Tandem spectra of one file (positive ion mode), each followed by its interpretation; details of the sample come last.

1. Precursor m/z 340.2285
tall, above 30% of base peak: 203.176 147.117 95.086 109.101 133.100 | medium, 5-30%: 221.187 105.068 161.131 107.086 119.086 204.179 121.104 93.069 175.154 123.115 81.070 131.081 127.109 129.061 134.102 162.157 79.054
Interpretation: Ion formula C22H30NO2+; adduct and structure open. Class: Prenol lipids. Confidence 1.00. RT 1058 s.
Peaks: 79.054 C6H7+ | 81.070 C6H9+ | 93.069 C7H9+ | 95.086 C7H11+ | 105.068 C8H9+ | 107.086 C8H11+ | 109.101 C8H13+ | 119.086 C9H11+ | 123.115 C9H15+ | 133.100 C10H13+ | 147.117 C11H15+ | 161.131 C12H17+ | 221.187 C15H25O+

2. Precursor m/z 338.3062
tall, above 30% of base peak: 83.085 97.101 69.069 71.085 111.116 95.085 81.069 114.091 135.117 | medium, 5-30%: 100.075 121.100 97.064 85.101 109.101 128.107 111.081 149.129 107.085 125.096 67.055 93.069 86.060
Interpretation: Ion formula probably C21H40NO2+. A better scan would help confirm this. Confidence 0.80. RT 1426 s.
Peaks: 67.055 C5H7+ | 69.069 C5H9+ | 71.085 C5H11+ | 81.069 C6H9+ | 83.085 C6H11+ | 85.101 C6H13+ | 86.060 C4H8NO+ | 93.069 C7H9+ | 95.085 C7H11+ | 97.064 C6H9O+ | 97.101 C7H13+ | 100.075 C5H10NO+ | 107.085 C8H11+ | 109.101 C8H13+ | 111.081 C7H11O+ | 111.116 C8H15+ | 114.091 C6H12NO+ | 121.100 C9H13+ | 125.096 C8H13O+ | 128.107 C7H14NO+ | 135.117 C10H15+

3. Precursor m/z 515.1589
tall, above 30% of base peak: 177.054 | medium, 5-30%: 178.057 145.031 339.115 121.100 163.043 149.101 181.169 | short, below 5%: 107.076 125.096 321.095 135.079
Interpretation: Ion formula probably C26H27O11+. Confidence 0.90. RT 400 s.
Structure candidates for C26H28O12 [M+H-H2O]+, most likely first: COc1cc(C=CC(=O)OC2C(O)C(O)C(O)C(OC(=O)C=Cc3ccc(O)c(OC)c3)C2O)ccc1O: 0.09 | COc1cc(C=CC(=O)OC2C(O)C(O)C(OC(=O)C=Cc3ccc(O)c(OC)c3)C(O)C2O)ccc1O: 0.06 | none of these: 0.85
Peaks: 121.100 C9H13+ | 177.054 C10H9O3+

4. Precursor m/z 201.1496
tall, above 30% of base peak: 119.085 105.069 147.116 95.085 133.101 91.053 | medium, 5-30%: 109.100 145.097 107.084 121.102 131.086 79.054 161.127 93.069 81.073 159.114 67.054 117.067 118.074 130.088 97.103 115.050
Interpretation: Ion formula probably C11H21O3+. Confidence 0.64. RT 914 s.
Peaks: 67.054 C5H7+ | 79.054 C6H7+ | 91.053 C7H7+ | 93.069 C7H9+ | 95.085 C7H11+ | 97.103 C7H13+ | 105.069 C8H9+ | 107.084 C8H11+ | 109.100 C8H13+ | 119.085 C9H11+ | 121.102 C9H13+ | 131.086 C10H11+ | 133.101 C10H13+ | 147.116 C11H15+

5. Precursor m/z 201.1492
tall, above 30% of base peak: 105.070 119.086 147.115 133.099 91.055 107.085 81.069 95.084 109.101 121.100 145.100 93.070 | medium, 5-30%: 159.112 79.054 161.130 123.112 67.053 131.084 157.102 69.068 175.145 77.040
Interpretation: Ion formula probably C11H21O3+. Confidence 0.64. RT 808 s.
Peaks: 67.053 C5H7+ | 69.068 C5H9+ | 77.040 C6H5+ | 79.054 C6H7+ | 81.069 C6H9+ | 91.055 C7H7+ | 93.070 C7H9+ | 95.084 C7H11+ | 105.070 C8H9+ | 107.085 C8H11+ | 109.101 C8H13+ | 119.086 C9H11+ | 121.100 C9H13+ | 131.084 C10H11+ | 147.115 C11H15+

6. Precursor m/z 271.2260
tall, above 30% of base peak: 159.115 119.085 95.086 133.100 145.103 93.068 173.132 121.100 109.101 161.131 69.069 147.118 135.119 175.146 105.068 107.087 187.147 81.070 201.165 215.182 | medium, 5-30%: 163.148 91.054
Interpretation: Ion formula probably C16H31O3+. Confidence 0.56. RT 443 s.
Peaks: 69.069 C5H9+ | 81.070 C6H9+ | 91.054 C7H7+ | 95.086 C7H11+ | 107.087 C8H11+ | 109.101 C8H13+ | 119.085 C9H11+ | 121.100 C9H13+ | 133.100 C10H13+ | 147.118 C11H15+ | 173.132 C13H17+ | 175.146 C13H19+ | 187.147 C14H19+ | 201.165 C15H21+

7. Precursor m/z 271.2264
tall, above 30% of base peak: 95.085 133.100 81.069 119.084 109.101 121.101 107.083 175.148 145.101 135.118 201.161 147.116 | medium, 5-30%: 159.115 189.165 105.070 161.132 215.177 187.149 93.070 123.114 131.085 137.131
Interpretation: Ion formula probably C16H31O3+. Confidence 0.56. RT 531 s.
Peaks: 81.069 C6H9+ | 93.070 C7H9+ | 95.085 C7H11+ | 105.070 C8H9+ | 109.101 C8H13+ | 119.084 C9H11+ | 121.101 C9H13+ | 131.085 C10H11+ | 133.100 C10H13+ | 135.118 C10H15+ | 137.131 C10H17+ | 145.101 C11H13+ | 147.116 C11H15+ | 175.148 C13H19+ | 187.149 C14H19+ | 189.165 C14H21+ | 201.161 C15H21+

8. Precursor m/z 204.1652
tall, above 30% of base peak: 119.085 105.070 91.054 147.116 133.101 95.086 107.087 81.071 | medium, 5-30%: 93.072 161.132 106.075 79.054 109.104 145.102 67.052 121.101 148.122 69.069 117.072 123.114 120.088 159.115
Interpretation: Ion formula probably C11H23O3+. What was isolated is the M+1 isotope of that ion. Confidence 0.87. RT 871 s.

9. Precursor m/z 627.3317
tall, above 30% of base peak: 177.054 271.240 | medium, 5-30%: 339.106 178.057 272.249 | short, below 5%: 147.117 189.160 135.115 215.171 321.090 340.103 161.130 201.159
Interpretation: Ion formula probably C26H48N6NaO10+. The call may need more than this one scan. Confidence 0.56. RT 497 s.
Structure candidates for C26H48N6O10 [M+Na]+, most likely first: NCCCCN(O)C(=O)CCC(=O)NCCCCCN(O)C(=O)CCC(=O)NCCCCCN(O)C(=O)CCC(=O)O: 0.29 | none of these: 0.71
Peaks: 147.117 C11H15+

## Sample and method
Source: Eremophila oppositifolia
Acquired on: micrOTOF-Q II
Setting: eremean
Phylogenetic clade: h
Material: leaf extract
Project: Plant tribe Myoporeae: 291 species and subspecies
MassIVE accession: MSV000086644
